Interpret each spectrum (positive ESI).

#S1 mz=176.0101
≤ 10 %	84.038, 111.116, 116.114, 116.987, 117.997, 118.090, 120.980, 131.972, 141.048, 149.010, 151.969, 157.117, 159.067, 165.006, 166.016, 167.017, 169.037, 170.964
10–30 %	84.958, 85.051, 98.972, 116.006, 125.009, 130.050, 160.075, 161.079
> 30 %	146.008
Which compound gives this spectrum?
Formula: undetermined. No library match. Observed at 0.6 min.

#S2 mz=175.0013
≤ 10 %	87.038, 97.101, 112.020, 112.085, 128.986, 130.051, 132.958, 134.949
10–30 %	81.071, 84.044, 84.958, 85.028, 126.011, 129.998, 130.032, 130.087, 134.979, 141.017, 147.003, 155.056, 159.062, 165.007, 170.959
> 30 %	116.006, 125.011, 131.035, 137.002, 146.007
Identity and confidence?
Formula: undetermined. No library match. Observed at 0.5 min.

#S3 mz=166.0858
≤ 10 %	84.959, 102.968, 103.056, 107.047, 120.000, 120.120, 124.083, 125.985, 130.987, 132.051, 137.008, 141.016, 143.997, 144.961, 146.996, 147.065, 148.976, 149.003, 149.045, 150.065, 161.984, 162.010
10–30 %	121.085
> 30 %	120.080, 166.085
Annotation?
C9H12NO2+; most likely C9H11NO2 as [M+H]+. No structure assigned. A better scan would help confirm this. Observed at 0.7 min.
Ranked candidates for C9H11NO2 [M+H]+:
  Phenylalanine, NC(Cc1ccccc1)C(=O)O (0.31)
  something else (0.69)
Peak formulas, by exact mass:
  166.085 = precursor
  120.080 = C8H10N+ (loss of CH2O2)

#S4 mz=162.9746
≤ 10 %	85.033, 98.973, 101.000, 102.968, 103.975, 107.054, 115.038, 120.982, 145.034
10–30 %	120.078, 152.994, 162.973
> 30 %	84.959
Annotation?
Reads as inorganic or metal-containing ion. Observed at 0.7 min.

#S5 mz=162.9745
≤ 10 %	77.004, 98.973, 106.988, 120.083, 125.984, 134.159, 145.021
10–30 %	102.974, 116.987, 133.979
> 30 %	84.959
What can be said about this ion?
Reads as inorganic or metal-containing ion. A better scan would help confirm this. Observed at 0.7 min.

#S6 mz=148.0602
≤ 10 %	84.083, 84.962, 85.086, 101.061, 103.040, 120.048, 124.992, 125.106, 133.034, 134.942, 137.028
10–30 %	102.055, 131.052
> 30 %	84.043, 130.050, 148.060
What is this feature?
Ion formula C5H10NO4+; adduct and structure open. A better scan would help confirm this. Observed at 0.5 min.

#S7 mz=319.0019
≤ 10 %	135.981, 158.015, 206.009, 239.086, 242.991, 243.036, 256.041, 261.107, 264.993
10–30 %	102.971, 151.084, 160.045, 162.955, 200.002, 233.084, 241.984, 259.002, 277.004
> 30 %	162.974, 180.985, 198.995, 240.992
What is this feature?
Reads as iron adduct ion (FeC6H17NO8S+). Observed at 0.7 min.

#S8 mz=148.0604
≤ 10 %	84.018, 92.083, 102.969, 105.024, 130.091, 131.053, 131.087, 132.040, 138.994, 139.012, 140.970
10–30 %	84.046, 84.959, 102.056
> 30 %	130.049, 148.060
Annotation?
Ion formula C5H10NO4+; adduct and structure open. A better scan would help confirm this. Observed at 0.5 min.

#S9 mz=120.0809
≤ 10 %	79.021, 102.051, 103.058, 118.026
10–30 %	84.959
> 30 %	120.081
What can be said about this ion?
Ion formula probably C8H10N+. A better scan would help confirm this. Observed at 0.6 min.

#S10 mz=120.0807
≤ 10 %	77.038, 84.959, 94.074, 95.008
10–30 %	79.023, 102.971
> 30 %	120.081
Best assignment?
Ion formula probably C8H10N+. Observed at 0.6 min.

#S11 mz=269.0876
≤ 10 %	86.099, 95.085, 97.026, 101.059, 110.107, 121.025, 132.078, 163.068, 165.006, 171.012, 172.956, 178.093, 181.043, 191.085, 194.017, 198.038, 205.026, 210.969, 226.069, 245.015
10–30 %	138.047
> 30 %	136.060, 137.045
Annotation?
Likely Inosine, O=c1nc[nH]c2c1ncn2C1OC(CO)C(O)C1O (C10H12N4O5, [M+H]+). Likely class: Purine nucleosides. Observed at 0.4 min.
Ranked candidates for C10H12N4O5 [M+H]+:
  Inosine, O=c1nc[nH]c2c1ncn2C1OC(CO)C(O)C1O (0.89)
  something else (0.11)
Peak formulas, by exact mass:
  137.045 = C5H5N4O+ from *n1cnc2c(=O)nc[nH]c21
  136.060 = C4H10NO4+

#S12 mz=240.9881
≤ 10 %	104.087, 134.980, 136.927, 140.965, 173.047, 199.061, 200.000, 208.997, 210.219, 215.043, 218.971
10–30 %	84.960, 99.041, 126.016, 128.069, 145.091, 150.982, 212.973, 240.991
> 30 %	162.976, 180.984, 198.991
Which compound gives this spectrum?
Reads as inorganic or metal-containing ion. Observed at 0.5 min.

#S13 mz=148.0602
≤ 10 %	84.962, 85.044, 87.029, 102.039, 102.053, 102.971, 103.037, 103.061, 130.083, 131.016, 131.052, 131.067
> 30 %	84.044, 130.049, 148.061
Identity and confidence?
C5H10NO4+; most likely C5H9NO4 as [M+H]+. No structure assigned. A better scan would help confirm this. Observed at 0.4 min.
Ranked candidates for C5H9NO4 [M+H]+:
  glutamic acid, NC(CCC(=O)O)C(=O)O (0.22)
  4-Hydroxyglutamate semialdehyde, NC(CC(O)C=O)C(=O)O (0.04)
  something else (0.74)
Peak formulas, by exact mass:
  148.061 = precursor
  130.049 = C5H8NO3+ (loss of H2O)
  84.044 = C4H6NO+ (loss of CH2O2 + H2O)

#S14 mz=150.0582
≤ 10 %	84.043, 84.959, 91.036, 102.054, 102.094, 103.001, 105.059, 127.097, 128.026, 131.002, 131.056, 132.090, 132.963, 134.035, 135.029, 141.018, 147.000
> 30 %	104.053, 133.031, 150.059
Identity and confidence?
Likely Methionine, CSCCC(N)C(=O)O (C5H11NO2S, [M+H]+). A better scan would help confirm this. Observed at 0.4 min.
Ranked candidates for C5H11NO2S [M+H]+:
  Methionine, CSCCC(N)C(=O)O (0.85)
  something else (0.15)
Peak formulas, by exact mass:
  150.059 = precursor
  133.031 = C5H9O2S+ (loss of NH3)
  104.053 = C4H10NS+ (loss of CH2O2)
  102.054 = C4H8NO2+ (loss of CH4S)
  84.043 = C4H6NO+ (loss of CH6OS)

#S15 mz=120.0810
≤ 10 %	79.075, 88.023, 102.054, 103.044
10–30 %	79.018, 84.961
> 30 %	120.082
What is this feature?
Ion formula probably C8H10N+. A better scan would help confirm this. Observed at 0.7 min.

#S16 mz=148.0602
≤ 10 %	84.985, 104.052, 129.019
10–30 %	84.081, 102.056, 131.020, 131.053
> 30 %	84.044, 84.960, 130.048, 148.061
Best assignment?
C5H10NO4+; most likely C5H9NO4 as [M+H]+. No structure assigned. Observed at 0.4 min.
Ranked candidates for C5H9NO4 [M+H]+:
  glutamic acid, NC(CCC(=O)O)C(=O)O (0.28)
  4-Hydroxyglutamate semialdehyde, NC(CC(O)C=O)C(=O)O (0.05)
  something else (0.67)
Peak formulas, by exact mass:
  148.061 = precursor
  130.048 = C5H8NO3+ (loss of H2O)
  102.056 = C4H8NO2+ (loss of CH2O2)
  84.044 = C4H6NO+ (loss of CH2O2 + H2O)

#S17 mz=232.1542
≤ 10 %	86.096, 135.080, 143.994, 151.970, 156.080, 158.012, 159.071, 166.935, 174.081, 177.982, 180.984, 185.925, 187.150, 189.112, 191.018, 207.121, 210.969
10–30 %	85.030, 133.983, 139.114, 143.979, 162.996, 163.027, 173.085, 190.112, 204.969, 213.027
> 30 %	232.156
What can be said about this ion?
Losses from the precursor: C6H10O4 to 86.096. Small ions: 86.096 C5H12N+. Commonly read as 86.096 (leucine or isoleucine immonium), though other structures fit. Formula: undetermined. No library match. Observed at 0.7 min.

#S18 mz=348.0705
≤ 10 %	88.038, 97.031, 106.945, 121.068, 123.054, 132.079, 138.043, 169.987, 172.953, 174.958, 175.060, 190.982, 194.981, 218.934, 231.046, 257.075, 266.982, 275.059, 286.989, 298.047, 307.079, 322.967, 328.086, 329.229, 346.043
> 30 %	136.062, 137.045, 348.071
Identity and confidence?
[M+H]+ of C10H14N5O7P; a weak lead is adenosine 5'-monophosphate, Nc1ncnc2c1ncn2C1OC(COP(=O)(O)O)C(O)C1O or something close to it. Observed at 0.4 min.
Ranked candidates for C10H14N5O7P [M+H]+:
  2'-Adenylic acid, Nc1ncnc2c1ncn2C1OC(CO)C(O)C1OP(=O)(O)O (0.23)
  adenosine 5'-monophosphate, Nc1ncnc2c1ncn2C1OC(COP(=O)(O)O)C(O)C1O (0.13)
  N=c1ncn(C2OC(COP(=O)(O)O)C(O)C2O)c2nc[nH]c12 (0.08)
  3'-AMP, Nc1ncnc2c1ncn2C1OC(CO)C(OP(=O)(O)O)C1O (0.07)
  Alpha-adenosine monophosphate, Nc1ncnc2ncn(C3OC(COP(=O)(O)O)C(O)C3O)c12 (0.05)
  something else (0.44)
Peak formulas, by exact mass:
  348.071 = precursor
  137.045 = C5H5N4O+

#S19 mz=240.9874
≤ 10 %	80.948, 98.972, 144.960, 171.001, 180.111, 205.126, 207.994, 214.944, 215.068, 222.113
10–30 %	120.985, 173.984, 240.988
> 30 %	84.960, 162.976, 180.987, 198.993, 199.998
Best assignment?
Reads as inorganic or metal-containing ion. Observed at 0.5 min.

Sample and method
Organism: Mus musculus
Instrument: Bruker impact HD (Q-TOF)
Study design: Untargeted metabolomics of maternal and fetal samples from mice at embryonic day 15.5 in a maternal immune stimulation (MIA) pregnancy model.
Time: embryonic day 15.5
Dataset: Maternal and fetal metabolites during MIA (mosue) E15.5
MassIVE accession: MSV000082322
